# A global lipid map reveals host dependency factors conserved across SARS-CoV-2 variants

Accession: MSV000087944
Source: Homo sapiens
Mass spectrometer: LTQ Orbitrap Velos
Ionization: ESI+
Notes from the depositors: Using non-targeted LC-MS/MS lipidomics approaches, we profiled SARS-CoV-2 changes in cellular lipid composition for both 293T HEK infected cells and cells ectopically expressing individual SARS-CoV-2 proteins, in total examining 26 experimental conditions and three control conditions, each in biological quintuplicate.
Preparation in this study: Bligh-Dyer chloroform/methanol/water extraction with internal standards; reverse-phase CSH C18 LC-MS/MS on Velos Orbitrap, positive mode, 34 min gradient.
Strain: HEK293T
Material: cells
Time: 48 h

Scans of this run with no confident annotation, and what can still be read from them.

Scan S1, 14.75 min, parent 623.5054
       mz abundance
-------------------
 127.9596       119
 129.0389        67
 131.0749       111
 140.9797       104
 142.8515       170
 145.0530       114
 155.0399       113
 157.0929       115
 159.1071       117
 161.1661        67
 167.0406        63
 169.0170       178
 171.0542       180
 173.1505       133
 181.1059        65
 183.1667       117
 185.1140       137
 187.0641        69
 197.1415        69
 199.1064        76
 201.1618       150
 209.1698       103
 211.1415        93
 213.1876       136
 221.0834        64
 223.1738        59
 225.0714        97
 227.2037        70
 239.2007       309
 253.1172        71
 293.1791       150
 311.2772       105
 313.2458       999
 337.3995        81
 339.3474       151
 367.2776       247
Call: Composition C41H67O4+; not identified further. This scan alone may not settle the call. Some main peaks are unassigned, so the spectrum may be mixed.

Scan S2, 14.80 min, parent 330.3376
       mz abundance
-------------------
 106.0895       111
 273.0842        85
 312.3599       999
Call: Best ion formula, uncertain: C20H44NO2+. Some main peaks are unassigned, so the spectrum may be mixed.

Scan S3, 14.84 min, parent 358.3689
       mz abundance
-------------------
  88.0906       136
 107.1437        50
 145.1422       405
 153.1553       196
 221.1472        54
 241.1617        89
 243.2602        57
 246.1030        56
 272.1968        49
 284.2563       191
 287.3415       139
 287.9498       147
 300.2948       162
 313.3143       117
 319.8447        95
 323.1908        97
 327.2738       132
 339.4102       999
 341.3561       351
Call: Best ion formula, uncertain: C22H48NO2+. Some main peaks are unassigned, so the spectrum may be mixed.

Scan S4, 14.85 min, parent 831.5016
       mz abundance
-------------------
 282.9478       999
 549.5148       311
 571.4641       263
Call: C41H77NaO13P+; most likely C41H77O13P as [M+Na]+. No structure assigned. Likely class: Glycerophospholipids. This scan alone may not settle the call. Estimated probability 0.85.

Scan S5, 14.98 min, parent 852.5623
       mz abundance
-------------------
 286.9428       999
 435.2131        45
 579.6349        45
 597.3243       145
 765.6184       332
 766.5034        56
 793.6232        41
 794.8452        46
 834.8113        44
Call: Best ion formula, uncertain: C43H83NO13P+. This ion alone may not settle the call.

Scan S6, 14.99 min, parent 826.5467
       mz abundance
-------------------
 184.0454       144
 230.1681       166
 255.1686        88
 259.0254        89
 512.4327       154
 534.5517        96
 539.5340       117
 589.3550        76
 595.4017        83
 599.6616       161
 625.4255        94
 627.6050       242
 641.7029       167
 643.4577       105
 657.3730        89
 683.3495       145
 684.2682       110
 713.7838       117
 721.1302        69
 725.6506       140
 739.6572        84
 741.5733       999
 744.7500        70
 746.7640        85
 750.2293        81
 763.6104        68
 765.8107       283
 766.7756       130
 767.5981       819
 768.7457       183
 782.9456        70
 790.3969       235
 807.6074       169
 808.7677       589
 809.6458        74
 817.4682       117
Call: Best ion formula, uncertain: C41H81NO13P+. This ion alone may not settle the call. Some main peaks are unassigned, so the spectrum may be mixed.

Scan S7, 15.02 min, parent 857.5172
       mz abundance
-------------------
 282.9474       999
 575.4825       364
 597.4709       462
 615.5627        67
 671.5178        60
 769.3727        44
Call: C43H79NaO13P+; most likely C43H79O13P as [M+Na]+. No structure assigned. This scan alone may not settle the call. Estimated probability 0.71.

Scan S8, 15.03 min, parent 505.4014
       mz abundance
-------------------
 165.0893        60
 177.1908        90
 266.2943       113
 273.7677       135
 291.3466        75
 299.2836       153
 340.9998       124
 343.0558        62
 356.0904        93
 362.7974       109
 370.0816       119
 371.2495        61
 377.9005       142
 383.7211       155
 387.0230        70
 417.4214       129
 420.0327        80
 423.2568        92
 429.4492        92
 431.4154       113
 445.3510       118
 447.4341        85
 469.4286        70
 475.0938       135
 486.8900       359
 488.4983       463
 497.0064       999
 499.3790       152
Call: Best ion formula, uncertain: C30H53N2O4+. This scan alone may not settle the call. Some main peaks are unassigned, so the spectrum may be mixed.

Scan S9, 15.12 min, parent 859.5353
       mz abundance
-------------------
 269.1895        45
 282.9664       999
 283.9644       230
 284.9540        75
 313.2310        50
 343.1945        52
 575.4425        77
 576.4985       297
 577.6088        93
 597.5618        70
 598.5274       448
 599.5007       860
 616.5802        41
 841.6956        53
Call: Best ion formula, uncertain: C45H80O13P+.

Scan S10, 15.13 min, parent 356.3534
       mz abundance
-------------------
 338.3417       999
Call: C22H46NO2+; most likely C22H45NO2 as [M+H]+. No structure assigned. Estimated probability 0.71.

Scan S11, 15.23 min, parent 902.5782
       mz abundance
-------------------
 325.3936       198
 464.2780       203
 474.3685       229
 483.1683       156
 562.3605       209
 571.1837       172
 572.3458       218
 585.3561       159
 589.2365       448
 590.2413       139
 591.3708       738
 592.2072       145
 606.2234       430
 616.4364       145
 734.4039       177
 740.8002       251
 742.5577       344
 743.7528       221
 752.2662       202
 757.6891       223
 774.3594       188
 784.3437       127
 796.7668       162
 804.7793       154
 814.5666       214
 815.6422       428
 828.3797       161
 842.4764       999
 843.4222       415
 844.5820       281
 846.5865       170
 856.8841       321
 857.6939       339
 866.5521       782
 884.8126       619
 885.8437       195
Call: Best ion formula, uncertain: C47H85NO13P+. This scan alone may not settle the call.

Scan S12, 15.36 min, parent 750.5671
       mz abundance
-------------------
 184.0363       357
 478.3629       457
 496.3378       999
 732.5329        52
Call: Best ion formula, uncertain: C40H81NO9P+. This scan alone may not settle the call.

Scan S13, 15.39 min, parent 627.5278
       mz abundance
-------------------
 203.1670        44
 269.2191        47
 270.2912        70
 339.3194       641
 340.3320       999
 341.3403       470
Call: Best ion formula, uncertain: C41H69O4+. What was isolated is the M+2 isotope of that ion.

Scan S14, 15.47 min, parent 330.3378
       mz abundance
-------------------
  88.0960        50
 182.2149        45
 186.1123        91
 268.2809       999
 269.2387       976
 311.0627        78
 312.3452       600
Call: Composition C20H44NO2+; not identified further. This scan alone may not settle the call. Some main peaks are unassigned, so the spectrum may be mixed.

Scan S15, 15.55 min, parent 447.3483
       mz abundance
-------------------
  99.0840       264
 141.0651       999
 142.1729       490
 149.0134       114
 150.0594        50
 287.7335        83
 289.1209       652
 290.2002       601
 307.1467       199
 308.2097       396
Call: Best ion formula, uncertain: C28H47O4+. This scan alone may not settle the call. Some main peaks are unassigned, so the spectrum may be mixed.

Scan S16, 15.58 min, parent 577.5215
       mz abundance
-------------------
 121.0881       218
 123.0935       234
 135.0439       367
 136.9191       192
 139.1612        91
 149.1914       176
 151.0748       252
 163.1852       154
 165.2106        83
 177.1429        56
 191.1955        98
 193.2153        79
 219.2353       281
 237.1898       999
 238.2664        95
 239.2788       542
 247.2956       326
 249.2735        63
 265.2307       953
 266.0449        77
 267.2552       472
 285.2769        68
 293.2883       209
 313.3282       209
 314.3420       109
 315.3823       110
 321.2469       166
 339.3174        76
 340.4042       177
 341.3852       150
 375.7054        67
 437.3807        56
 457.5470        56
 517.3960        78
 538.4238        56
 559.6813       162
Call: Composition C37H69O4+; not identified further. This scan alone may not settle the call. Some main peaks are unassigned, so the spectrum may be mixed.
